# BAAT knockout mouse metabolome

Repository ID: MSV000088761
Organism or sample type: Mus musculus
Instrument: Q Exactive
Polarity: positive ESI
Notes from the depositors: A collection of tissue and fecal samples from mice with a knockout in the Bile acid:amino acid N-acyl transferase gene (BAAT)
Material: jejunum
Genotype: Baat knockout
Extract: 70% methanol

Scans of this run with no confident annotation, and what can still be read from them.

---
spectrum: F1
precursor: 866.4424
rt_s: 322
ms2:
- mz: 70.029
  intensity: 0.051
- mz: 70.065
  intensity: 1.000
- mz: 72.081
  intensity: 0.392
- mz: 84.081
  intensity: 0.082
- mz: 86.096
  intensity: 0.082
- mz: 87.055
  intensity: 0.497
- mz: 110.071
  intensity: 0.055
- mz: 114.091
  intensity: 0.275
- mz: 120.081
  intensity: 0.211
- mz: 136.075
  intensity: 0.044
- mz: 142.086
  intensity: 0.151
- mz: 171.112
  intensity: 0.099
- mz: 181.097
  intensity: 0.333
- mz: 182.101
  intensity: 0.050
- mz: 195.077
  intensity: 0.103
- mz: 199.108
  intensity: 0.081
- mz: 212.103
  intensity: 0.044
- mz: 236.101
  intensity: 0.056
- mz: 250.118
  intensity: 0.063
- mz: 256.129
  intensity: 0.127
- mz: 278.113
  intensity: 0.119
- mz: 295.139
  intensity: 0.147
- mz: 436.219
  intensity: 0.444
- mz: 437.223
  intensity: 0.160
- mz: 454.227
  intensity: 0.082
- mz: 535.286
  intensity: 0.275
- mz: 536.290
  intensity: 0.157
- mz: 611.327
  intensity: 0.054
Low-mass fragments fit 142.086 C7H12NO2+, 120.081 C8H10N+, 114.091 C6H12NO+, 110.071 C5H8N3+, 87.055 C3H7N2O+, 86.096 C5H12N+, 84.081 C5H10N+, 72.081 C4H10N+, 70.065 C4H8N+, 70.029 C3H4NO+. No confident formula. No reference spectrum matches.

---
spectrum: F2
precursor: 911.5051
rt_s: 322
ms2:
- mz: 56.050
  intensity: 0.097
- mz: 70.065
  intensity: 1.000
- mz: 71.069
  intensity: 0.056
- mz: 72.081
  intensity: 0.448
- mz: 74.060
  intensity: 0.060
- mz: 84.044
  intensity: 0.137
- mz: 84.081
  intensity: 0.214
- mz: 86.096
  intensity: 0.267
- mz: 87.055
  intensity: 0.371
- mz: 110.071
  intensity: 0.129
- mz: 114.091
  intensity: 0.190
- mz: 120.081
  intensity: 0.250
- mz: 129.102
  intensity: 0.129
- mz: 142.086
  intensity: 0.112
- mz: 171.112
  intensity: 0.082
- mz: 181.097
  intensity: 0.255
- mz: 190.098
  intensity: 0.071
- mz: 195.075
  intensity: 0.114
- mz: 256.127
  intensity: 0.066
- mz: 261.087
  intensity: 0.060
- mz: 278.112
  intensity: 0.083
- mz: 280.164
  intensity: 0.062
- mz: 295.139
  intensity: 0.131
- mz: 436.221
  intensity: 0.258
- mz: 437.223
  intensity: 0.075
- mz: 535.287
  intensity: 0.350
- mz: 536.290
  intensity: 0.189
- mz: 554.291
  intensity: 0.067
Low-mass fragments fit 142.086 C7H12NO2+, 129.102 C6H13N2O+, 120.081 C8H10N+, 114.091 C6H12NO+, 110.071 C5H8N3+, 87.055 C3H7N2O+, 86.096 C5H12N+, 84.081 C5H10N+, 84.044 C4H6NO+, 74.060 C3H8NO+, 72.081 C4H10N+, 70.065 C4H8N+, 56.050 C3H6N+. No confident formula. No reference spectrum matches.

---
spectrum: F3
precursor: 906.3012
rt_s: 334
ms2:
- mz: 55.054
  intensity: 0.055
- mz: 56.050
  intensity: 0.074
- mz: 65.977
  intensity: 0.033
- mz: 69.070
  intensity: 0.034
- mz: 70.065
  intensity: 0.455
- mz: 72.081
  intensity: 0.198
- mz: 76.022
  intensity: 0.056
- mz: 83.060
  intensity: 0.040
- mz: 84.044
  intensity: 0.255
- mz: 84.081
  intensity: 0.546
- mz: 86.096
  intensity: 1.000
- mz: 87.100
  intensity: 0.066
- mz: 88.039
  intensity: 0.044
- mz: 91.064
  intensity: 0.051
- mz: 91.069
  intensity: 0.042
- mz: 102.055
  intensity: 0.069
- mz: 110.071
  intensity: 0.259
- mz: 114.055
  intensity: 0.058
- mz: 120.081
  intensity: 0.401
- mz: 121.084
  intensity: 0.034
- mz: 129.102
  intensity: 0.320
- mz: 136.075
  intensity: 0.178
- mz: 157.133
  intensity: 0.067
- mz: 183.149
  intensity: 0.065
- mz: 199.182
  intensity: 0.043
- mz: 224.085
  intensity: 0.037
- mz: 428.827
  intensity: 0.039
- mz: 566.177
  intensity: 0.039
Low-mass fragments fit 157.133 C8H17N2O+, 136.075 C8H10NO+, 129.102 C6H13N2O+, 120.081 C8H10N+, 114.055 C5H8NO2+, 110.071 C5H8N3+, 102.055 C4H8NO2+, 86.096 C5H12N+, 84.081 C5H10N+, 84.044 C4H6NO+, 72.081 C4H10N+, 70.065 C4H8N+, 56.050 C3H6N+, 55.054 C4H7+. No confident formula. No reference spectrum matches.

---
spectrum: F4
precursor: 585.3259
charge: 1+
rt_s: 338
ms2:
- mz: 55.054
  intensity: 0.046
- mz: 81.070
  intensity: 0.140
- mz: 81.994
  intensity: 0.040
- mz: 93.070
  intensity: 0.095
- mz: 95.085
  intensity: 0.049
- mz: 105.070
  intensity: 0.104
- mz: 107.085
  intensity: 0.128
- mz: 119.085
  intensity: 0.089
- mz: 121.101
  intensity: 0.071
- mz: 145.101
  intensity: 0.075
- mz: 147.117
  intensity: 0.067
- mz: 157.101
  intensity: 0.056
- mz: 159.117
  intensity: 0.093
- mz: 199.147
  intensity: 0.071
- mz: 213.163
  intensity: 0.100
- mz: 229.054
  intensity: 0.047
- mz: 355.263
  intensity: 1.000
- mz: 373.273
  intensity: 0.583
Likely Cholic acid glucuronide, CC(CCC(=O)O)C1CCC2C3C(O)CC4CC(OC5OC(C(=O)O)C(O)C(O)C5O)CCC4(C)C3CC(O)C12C or a close isomer (C30H48O11, [M+H]+). Likely class: Steroids and steroid derivatives. Confidence 0.84.
Fragment ions: 55.054 = C4H7+; 81.070 = C6H9+; 93.070 = C7H9+; 95.085 = C7H11+; 105.070 = C8H9+; 107.085 = C8H11+; 119.085 = C9H11+; 121.101 = C9H13+; 145.101 = C11H13+; 147.117 = C11H15+; 157.101 = C12H13+; 159.117 = C12H15+; 213.163 = C16H21+; 355.263 = C24H35O2+; 373.273 = C24H37O3+

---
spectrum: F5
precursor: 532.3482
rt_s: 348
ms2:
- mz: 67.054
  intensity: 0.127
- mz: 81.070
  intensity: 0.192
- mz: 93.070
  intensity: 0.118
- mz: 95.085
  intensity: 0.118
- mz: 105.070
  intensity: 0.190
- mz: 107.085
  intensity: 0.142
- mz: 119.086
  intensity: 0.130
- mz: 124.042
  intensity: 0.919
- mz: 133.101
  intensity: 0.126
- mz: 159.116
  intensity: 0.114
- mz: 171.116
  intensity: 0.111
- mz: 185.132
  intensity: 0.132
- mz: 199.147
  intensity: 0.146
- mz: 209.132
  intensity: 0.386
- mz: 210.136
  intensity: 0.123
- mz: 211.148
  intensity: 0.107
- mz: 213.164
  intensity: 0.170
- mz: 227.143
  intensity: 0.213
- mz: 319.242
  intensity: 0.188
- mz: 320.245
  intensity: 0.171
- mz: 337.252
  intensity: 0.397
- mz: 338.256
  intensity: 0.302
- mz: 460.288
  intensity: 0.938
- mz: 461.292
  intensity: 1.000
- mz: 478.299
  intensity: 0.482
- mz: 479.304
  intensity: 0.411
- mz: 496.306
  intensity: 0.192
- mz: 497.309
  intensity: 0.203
[M+NH4]+ of C27H47NO6S; a weak lead is CC(CCC(=O)NCCS(C)(=O)=O)C1CCC2C3C(O)CC4CC(O)CCC4(C)C3CC(O)C12C or something close to it. Likely class: Steroids and steroid derivatives. What was isolated is the M+1 isotope of that ion. Confidence 0.51.

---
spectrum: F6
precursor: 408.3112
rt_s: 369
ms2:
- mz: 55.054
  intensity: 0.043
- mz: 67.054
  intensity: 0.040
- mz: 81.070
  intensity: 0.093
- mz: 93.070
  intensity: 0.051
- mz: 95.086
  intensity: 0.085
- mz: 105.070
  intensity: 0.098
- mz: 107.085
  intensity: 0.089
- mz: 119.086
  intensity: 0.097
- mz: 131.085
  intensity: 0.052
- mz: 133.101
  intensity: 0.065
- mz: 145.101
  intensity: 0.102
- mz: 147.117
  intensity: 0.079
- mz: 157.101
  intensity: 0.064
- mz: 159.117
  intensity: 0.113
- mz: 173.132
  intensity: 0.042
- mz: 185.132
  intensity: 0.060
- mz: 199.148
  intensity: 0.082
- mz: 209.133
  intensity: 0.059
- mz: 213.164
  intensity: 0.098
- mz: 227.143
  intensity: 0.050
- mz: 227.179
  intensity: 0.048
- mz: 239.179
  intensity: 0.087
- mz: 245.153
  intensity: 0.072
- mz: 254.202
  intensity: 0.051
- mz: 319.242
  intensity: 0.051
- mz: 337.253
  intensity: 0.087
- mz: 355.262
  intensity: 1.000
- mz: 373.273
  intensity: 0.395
[M+NH4]+ of C24H38O4; a weak lead is 7alpha-hydroxy-3-oxo-5beta-cholan-24-oate, CC(CCC(=O)O)C1CCC2C3C(O)CC4CC(=O)CCC4(C)C3CCC12C or something close to it. Likely class: Steroids and steroid derivatives. Confidence 0.67.
Fragment ions: 55.054 = C4H7+; 67.054 = C5H7+; 81.070 = C6H9+; 93.070 = C7H9+; 95.086 = C7H11+; 105.070 = C8H9+; 107.085 = C8H11+; 119.086 = C9H11+; 131.085 = C10H11+; 133.101 = C10H13+; 145.101 = C11H13+; 147.117 = C11H15+; 157.101 = C12H13+; 159.117 = C12H15+; 173.132 = C13H17+; 185.132 = C14H17+; 199.148 = C15H19+; 209.133 = C16H17+; 213.164 = C16H21+; 319.242 = C24H31+; 337.253 = C24H33O+; 355.262 = C24H35O2+; 373.273 = C24H37O3+
Structure candidates for C24H38O4 [M+NH4]+, most likely first: Apocholic acid, CC(CCC(=O)O)C1CCC2=C3CCC4CC(O)CCC4(C)C3CC(O)C21C (0.30); 7alpha-hydroxy-3-oxo-5beta-cholan-24-oate, CC(CCC(=O)O)C1CCC2C3C(O)CC4CC(=O)CCC4(C)C3CCC12C (0.12); not listed (0.58)

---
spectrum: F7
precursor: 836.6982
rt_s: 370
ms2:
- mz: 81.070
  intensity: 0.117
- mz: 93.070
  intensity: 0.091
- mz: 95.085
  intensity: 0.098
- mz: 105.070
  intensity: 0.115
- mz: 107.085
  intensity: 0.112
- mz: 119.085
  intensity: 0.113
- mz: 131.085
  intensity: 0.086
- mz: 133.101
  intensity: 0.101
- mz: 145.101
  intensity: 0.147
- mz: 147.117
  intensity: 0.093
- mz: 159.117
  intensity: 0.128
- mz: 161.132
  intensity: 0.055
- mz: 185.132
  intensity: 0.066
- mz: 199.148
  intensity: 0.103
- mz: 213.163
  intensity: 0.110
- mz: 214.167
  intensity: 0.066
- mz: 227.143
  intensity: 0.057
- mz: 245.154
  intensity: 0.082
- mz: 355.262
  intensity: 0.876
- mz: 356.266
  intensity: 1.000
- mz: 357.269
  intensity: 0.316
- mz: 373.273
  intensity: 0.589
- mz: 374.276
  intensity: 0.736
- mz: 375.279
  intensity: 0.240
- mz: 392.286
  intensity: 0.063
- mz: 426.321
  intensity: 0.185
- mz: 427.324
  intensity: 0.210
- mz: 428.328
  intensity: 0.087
Low-mass fragments fit 161.132 C12H17+, 159.117 C12H15+, 147.117 C11H15+, 145.101 C11H13+, 133.101 C10H13+, 131.085 C10H11+, 119.085 C9H11+, 107.085 C8H11+, 105.070 C8H9+, 95.085 C7H11+, 93.070 C7H9+, 81.070 C6H9+. No confident formula. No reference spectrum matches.

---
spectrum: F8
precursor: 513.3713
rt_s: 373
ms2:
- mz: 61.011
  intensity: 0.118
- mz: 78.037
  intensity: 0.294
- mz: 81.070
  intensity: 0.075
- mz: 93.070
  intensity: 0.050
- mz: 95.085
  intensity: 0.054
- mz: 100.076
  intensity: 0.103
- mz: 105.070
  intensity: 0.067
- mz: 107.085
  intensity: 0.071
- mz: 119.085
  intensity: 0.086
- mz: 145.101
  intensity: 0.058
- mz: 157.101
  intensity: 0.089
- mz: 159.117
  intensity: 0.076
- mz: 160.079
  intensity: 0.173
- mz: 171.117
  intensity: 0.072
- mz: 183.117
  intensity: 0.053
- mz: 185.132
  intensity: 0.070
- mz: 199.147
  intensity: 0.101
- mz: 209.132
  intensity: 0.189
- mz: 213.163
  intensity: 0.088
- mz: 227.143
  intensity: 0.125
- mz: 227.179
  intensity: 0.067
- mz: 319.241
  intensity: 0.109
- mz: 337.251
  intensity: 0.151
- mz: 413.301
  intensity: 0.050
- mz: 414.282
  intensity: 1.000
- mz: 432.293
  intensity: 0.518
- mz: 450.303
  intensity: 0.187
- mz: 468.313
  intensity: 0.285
Neutral losses: C2H7N to 468.313. Ranked ion formulas (unconfirmed): C28H53N2O4S+, score 0.57. Under C28H53N2O4S+: main product ions: 468.313 C26H46NO4S+, 450.303 C26H44NO3S+, 432.293 C26H42NO2S+, 414.282 C26H40NOS+, 337.251 C16H37N2O3S+, 319.241 C16H35N2O2S+, 227.179 C17H23+, 227.143 C16H19O+, 213.163 C16H21+, 199.147 C15H19+, 185.132 C14H17+, 183.117 C14H15+, 171.117 C13H15+, 160.079 C7H14NOS+, 159.117 C12H15+, 157.101 C12H13+, 145.101 C11H13+, 119.085 C9H11+, 107.085 C8H11+, 105.070 C8H9+, 100.076 C5H10NO+, 95.085 C7H11+, 93.070 C7H9+, 81.070 C6H9+, 78.037 C2H8NS+, 61.011 C2H5S+. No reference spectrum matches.
